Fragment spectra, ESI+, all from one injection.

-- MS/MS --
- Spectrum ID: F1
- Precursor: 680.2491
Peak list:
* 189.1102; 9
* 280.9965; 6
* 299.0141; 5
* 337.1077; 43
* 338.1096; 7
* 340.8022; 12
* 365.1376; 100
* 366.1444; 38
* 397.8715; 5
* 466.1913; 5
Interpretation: Ranked ion formulas (unconfirmed): C39H38NO10+, score 0.28. It comes off at 285 s.

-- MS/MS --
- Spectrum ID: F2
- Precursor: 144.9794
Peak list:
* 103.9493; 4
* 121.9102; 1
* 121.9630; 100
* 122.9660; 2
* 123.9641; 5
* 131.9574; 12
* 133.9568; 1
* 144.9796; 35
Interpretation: Likely inorganic or metal-containing ion. It comes off at 320 s.

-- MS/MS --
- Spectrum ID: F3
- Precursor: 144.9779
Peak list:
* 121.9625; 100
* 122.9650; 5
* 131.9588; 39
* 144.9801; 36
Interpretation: Likely inorganic or metal-containing ion. It comes off at 265 s.

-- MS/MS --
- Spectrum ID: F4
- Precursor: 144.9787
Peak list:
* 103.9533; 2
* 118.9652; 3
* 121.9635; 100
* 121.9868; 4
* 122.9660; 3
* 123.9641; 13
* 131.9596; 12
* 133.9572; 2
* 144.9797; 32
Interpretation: Likely inorganic or metal-containing ion. It comes off at 291 s.

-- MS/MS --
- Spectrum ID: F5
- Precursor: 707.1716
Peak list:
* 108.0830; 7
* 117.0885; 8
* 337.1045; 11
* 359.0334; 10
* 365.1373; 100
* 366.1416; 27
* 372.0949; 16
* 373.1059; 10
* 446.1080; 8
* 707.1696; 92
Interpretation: Ranked ion formulas (unconfirmed): C22H35N4O22+, score 0.13. It comes off at 365 s.

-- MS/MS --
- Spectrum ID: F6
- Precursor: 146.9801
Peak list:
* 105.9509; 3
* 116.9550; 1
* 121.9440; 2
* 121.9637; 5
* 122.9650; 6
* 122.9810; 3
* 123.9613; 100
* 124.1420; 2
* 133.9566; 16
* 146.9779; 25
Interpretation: Likely inorganic or metal-containing ion. It comes off at 340 s.

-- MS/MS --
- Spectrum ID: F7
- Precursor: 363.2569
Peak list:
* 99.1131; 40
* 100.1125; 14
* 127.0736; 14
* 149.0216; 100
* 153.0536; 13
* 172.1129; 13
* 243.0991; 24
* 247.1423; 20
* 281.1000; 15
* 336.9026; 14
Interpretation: Best ion formula, uncertain: C22H35O4+. A better scan would help confirm this. Much of the strong signal is not assigned to this ion. It comes off at 337 s.

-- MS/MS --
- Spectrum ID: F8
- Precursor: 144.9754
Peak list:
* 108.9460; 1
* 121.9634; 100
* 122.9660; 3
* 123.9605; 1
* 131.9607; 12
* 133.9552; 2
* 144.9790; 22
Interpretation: Likely inorganic or metal-containing ion. A better scan would help confirm this. It comes off at 367 s.

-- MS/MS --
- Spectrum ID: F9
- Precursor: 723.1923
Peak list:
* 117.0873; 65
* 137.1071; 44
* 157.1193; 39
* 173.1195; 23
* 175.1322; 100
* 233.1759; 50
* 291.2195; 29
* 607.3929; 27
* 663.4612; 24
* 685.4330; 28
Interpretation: Not annotated. It comes off at 378 s.

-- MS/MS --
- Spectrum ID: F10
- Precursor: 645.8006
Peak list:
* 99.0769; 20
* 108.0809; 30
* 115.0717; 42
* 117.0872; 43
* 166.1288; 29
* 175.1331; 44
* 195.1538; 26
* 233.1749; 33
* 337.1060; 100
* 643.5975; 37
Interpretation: Not annotated. It comes off at 345 s.

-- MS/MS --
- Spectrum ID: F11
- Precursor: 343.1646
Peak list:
* 105.0298; 20 [C2H5N2O3+]
* 158.0134; 7
* 163.0747; 100 [C10H11O2+]
* 164.0774; 17
* 185.9281; 6
* 221.1218; 7
* 228.0483; 5
* 283.1555; 6
* 313.1241; 7
* 323.2314; 6
Interpretation: Best ion formula, uncertain: C19H23N2O4+. It comes off at 181 s.

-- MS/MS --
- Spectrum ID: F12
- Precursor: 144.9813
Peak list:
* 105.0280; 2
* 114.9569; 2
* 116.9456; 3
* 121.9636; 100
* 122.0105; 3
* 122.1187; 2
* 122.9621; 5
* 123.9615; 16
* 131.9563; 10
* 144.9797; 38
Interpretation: Likely inorganic or metal-containing ion. It comes off at 302 s.

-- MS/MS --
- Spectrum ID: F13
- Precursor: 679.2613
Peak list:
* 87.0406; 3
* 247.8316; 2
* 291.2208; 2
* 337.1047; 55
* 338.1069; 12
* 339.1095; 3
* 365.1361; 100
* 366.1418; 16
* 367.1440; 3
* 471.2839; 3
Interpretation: Not annotated. It comes off at 362 s.

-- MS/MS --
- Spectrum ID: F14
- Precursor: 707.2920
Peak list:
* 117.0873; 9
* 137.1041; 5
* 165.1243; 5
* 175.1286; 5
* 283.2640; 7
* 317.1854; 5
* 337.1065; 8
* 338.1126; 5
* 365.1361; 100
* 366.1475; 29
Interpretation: Not annotated. It comes off at 392 s.

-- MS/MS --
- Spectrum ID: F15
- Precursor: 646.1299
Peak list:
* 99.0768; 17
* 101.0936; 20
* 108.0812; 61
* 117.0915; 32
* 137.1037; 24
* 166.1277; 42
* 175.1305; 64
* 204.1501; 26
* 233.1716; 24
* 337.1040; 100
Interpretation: No confident match or formula. It comes off at 358 s.

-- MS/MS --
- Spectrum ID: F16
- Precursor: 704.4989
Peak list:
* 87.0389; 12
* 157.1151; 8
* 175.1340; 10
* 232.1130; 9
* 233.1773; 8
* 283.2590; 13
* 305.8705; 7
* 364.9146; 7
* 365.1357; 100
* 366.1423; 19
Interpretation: Ranked ion formulas (unconfirmed): C41H71NO6P+, score 0.08. It comes off at 406 s.

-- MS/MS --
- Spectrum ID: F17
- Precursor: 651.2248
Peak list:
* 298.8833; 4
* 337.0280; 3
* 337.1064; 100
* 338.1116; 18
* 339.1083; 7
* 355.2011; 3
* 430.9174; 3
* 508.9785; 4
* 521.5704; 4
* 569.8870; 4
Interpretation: Composition C36H36NaO10+; not identified further. A better scan would help confirm this. It comes off at 82 s.

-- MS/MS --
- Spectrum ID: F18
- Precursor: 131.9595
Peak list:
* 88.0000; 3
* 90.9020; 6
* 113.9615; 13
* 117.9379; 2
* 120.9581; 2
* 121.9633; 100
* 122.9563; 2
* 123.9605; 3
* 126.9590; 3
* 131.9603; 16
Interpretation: Likely inorganic or metal-containing ion. It comes off at 451 s.

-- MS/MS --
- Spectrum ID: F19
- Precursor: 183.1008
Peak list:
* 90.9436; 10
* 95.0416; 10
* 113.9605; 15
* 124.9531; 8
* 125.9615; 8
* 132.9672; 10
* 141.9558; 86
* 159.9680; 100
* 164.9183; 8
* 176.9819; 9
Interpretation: Likely inorganic or metal-containing ion. It comes off at 7 s.

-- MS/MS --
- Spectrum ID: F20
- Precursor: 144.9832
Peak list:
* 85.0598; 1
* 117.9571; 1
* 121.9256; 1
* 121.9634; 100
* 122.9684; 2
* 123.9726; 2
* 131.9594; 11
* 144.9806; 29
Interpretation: Best ion formula, uncertain: C5H2N2NaS+. This spectrum alone may not be enough to confirm it. Much of the strong signal is not assigned to this ion. It comes off at 334 s.

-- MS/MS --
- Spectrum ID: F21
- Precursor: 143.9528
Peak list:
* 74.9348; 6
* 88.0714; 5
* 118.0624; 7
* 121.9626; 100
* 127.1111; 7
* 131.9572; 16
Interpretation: Likely inorganic or metal-containing ion. A better scan would help confirm this. It comes off at 417 s.

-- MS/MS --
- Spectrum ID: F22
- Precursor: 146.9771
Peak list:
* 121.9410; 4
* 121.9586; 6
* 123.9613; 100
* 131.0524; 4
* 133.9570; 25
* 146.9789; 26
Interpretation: Likely inorganic or metal-containing ion. It comes off at 316 s.

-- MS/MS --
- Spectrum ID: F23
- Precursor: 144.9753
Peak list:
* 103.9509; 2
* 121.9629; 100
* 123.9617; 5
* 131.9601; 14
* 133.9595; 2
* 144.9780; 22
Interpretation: Likely inorganic or metal-containing ion. It comes off at 322 s.

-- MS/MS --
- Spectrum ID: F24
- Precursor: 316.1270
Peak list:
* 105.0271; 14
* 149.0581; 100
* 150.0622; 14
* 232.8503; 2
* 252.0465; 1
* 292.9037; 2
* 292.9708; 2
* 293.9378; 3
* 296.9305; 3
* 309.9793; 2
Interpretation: Tentatively Diethylene glycol dibenzoate, O=C(OCCOCCOC(=O)c1ccccc1)c1ccccc1 (C18H18O5, [M+H]+). The selected precursor is its M+1 isotope peak. It comes off at 8 s.

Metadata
Acquired on: maXis
Run type: blank
Project: DrugMetabolism
